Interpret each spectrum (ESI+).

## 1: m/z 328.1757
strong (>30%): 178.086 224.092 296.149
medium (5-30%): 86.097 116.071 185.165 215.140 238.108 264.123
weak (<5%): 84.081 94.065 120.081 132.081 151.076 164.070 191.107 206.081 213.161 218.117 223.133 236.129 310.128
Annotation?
Fragments with one fitting formula: 116.071 C5H10NO2+, 86.097 C5H12N+. Eluted at 195 s.

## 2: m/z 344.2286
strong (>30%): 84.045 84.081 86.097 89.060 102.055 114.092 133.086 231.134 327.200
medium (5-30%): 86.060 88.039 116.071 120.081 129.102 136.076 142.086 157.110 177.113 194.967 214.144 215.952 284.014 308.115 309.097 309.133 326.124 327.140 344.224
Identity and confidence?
Fragments with one fitting formula: 142.086 C7H12NO2+, 136.076 C8H10NO+, 133.086 C6H13O3+, 120.081 C8H10N+, 116.071 C5H10NO2+, 114.092 C6H12NO+, 102.055 C4H8NO2+, 89.060 C4H9O2+, 88.039 C3H6NO2+, 86.097 C5H12N+, 86.060 C4H8NO+, 84.081 C5H10N+, 84.045 C4H6NO+. Eluted at 196 s.

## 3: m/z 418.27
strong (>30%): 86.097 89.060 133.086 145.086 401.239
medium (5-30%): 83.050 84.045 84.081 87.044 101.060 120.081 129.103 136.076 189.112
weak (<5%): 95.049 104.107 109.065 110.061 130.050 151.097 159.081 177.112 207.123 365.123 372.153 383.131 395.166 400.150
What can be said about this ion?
Fragments with one fitting formula: 145.086 C7H13O3+, 136.076 C8H10NO+, 133.086 C6H13O3+, 129.103 C6H13N2O+, 120.081 C8H10N+, 101.060 C5H9O2+, 89.060 C4H9O2+, 87.044 C4H7O2+, 86.097 C5H12N+, 84.081 C5H10N+, 84.045 C4H6NO+, 83.050 C5H7O+. Eluted at 197 s.

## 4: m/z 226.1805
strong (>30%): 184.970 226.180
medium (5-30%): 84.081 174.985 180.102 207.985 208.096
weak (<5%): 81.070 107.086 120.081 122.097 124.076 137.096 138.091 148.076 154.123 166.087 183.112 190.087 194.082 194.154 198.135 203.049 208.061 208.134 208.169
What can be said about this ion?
Fragments with one fitting formula: 154.123 C9H16NO+, 122.097 C8H12N+, 84.081 C5H10N+. Eluted at 200 s.

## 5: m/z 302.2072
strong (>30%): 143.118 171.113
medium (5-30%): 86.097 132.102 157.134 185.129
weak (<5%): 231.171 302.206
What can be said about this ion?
Fragments with one fitting formula: 171.113 C8H15N2O2+, 157.134 C8H17N2O+, 143.118 C7H15N2O+, 132.102 C6H14NO2+, 86.097 C5H12N+. Eluted at 200 s.

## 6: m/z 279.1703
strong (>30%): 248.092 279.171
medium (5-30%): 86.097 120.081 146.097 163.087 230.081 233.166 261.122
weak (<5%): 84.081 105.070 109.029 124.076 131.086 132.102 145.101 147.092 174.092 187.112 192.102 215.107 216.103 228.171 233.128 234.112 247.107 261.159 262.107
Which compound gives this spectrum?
Fragments with one fitting formula: 147.092 C9H11N2+, 146.097 C10H12N+, 145.101 C11H13+, 132.102 C6H14NO2+, 131.086 C10H11+, 120.081 C8H10N+, 86.097 C5H12N+. Eluted at 201 s.

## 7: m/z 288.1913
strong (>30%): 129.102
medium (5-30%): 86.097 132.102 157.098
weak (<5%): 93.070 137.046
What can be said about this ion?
Fragments with one fitting formula: 157.098 C7H13N2O2+, 132.102 C6H14NO2+, 129.102 C6H13N2O+, 86.097 C5H12N+. Eluted at 201 s.

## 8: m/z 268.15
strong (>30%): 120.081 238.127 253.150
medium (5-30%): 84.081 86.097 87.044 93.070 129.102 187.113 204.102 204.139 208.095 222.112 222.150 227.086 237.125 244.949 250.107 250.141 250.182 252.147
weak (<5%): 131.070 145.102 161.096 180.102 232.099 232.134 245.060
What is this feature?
Fragments with one fitting formula: 129.102 C6H13N2O+, 87.044 C4H7O2+, 86.097 C5H12N+, 84.081 C5H10N+. Eluted at 206 s.

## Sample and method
Source given for the study: Pseudonitzschia
Mass spectrometer: Q-Exactive
This injection: extract: unfiltered; material: coastal seawater dissolved organic matter; setting: coastal seawater site
Study: Pseudonitzschia Metabolomes
MassIVE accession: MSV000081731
